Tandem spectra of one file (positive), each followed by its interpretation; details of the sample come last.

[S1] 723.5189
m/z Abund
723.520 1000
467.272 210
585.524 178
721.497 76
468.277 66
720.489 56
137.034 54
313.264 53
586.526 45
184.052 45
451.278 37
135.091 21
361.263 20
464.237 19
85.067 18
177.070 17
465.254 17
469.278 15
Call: Fragments with one fitting formula: 135.091 C8H11N2+. RT 8.8 min.

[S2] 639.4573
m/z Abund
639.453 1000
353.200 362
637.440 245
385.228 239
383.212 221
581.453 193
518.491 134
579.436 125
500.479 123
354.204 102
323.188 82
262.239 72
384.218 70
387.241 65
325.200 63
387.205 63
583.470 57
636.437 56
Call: Mass differences fit C2H4O2 to 579.436. RT 9.8 min.

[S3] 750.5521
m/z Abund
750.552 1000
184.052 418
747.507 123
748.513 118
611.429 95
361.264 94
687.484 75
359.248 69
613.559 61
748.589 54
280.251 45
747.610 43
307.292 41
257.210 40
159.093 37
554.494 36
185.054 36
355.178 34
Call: Tentative composition C41H77NNaO9+. Another ion of the same compound would help confirm this. RT 9.3 min.

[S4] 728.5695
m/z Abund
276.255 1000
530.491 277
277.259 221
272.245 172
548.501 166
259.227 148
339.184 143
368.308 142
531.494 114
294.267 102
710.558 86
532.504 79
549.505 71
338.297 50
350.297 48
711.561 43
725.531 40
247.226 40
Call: Tentative composition C41H78NO9+. This scan alone may not settle the call. RT 9.2 min.

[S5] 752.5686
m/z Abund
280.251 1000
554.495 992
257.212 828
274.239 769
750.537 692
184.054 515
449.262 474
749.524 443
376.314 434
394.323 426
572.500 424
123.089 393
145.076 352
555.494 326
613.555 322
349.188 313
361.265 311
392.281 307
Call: Tentative composition C43H78NO9+. RT 9.4 min.

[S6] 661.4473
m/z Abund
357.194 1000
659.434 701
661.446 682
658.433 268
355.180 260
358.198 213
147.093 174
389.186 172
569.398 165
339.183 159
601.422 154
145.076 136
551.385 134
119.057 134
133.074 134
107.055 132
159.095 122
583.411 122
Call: Fragments with one fitting formula: 145.076 C9H9N2+. RT 8.4 min.

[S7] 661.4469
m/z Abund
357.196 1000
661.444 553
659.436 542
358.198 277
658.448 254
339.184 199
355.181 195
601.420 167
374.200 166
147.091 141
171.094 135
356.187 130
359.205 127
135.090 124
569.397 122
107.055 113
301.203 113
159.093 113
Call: Unassigned. RT 8.4 min.

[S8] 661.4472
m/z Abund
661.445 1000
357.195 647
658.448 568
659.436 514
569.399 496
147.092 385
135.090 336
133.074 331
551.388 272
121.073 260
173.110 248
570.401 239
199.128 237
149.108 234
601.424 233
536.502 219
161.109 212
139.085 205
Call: Mass differences fit C2H4O2 to 601.424. RT 8.5 min.

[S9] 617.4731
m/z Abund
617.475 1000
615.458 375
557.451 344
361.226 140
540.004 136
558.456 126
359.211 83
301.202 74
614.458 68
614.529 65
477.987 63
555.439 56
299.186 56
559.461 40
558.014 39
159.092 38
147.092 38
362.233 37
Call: Mass differences fit C2H4O2 to 557.451. RT 9.6 min.

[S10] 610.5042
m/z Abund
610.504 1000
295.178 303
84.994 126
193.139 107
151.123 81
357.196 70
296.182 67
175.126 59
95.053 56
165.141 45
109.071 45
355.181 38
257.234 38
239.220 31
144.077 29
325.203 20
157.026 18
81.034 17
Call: Fragments with one fitting formula: 151.123 C9H15N2+, 144.077 C5H10N3O2+. RT 9.0 min.

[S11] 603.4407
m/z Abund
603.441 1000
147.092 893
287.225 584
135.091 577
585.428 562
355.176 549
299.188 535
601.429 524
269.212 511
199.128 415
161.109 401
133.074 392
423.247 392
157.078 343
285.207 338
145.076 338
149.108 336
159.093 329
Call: Mass differences fit H2O to 585.428. Fragments with one fitting formula: 145.076 C9H9N2+. RT 8.7 min.

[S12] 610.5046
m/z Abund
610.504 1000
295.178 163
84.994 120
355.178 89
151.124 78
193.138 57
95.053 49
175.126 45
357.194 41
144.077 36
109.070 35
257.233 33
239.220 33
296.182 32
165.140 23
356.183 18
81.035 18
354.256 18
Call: Fragments with one fitting formula: 144.077 C5H10N3O2+. RT 8.9 min.

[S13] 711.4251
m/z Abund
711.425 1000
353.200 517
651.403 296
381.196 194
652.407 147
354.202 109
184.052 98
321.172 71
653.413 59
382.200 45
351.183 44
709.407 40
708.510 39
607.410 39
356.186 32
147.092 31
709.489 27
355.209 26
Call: Mass differences fit C2H4O2 to 651.403. RT 8.3 min.

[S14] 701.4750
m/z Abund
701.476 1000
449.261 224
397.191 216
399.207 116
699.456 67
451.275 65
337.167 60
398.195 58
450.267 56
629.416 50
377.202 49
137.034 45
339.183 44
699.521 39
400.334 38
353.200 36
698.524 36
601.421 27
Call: No annotation. RT 9.1 min.

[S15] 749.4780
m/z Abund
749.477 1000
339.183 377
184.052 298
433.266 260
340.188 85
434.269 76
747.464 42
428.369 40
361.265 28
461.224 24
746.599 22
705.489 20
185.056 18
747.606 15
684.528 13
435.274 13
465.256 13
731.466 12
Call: Candidate ion formulas, none certain: C41H71N2O6P2+ 0.14; C41H69N2O8S+ 0.12. RT 8.7 min.

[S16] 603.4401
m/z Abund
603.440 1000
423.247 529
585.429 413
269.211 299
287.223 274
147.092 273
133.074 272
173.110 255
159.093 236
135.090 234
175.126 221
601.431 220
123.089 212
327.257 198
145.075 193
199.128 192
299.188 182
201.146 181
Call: Mass differences fit H2O to 585.429. RT 8.7 min.

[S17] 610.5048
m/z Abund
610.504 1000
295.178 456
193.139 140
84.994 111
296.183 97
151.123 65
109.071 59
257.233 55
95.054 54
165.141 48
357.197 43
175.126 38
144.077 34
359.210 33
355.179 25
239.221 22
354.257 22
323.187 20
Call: Fragments with one fitting formula: 151.123 C9H15N2+, 144.077 C5H10N3O2+. RT 9.0 min.

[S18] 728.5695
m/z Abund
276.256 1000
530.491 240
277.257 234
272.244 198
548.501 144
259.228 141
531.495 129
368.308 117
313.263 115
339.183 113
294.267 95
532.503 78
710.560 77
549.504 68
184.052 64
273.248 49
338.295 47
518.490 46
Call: Tentative composition C41H78NO9+. This scan alone may not settle the call. RT 9.3 min.

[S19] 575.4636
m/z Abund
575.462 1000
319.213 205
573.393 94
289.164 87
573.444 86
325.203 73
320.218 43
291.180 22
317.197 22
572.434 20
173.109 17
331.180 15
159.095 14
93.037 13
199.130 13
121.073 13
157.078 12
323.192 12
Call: Not annotated. RT 9.1 min.

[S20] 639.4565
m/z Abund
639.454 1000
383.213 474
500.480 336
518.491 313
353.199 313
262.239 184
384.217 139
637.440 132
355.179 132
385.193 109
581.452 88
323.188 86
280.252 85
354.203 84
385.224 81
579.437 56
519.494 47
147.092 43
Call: Unknown. RT 9.6 min.

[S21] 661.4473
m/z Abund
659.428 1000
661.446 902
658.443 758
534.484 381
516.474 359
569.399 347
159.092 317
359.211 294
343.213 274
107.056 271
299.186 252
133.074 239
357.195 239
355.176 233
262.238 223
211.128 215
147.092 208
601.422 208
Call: No annotation. RT 8.6 min.

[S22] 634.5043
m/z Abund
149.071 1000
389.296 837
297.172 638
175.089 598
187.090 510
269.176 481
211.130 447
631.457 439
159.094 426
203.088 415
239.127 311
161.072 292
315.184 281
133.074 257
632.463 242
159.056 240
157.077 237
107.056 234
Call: Not annotated. RT 9.3 min.

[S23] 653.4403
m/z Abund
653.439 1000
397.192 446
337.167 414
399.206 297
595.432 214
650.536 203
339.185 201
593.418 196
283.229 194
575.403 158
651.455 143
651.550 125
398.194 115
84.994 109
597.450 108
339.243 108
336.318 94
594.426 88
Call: Mass differences fit C2H4O2 to 593.418. RT 9.6 min.

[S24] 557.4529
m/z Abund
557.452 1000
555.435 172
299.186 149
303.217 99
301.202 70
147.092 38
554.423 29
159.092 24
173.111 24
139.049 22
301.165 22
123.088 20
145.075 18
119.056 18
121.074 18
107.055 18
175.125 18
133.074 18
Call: No annotation. RT 9.8 min.

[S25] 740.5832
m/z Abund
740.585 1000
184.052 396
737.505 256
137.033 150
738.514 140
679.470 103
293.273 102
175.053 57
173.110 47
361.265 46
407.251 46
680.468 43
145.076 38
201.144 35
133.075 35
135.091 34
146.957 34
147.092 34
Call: Fragments with one fitting formula: 145.076 C9H9N2+, 135.091 C8H11N2+. RT 9.2 min.

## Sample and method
Source: Sarcophyton glaucum
Mass spectrometer: maXis
Latitude and longitude as deposited: 7.27 N, 134.53 E
Setting: Short Drop-Off
Method: C18 reverse phase, ESI positive, maXis
Strain: S. glaucum clade F
Material: soft coral crude extract
Extract: dichloromethane-methanol (1:1)
Project: Sarcophyton coral samples from Palau
Keywords: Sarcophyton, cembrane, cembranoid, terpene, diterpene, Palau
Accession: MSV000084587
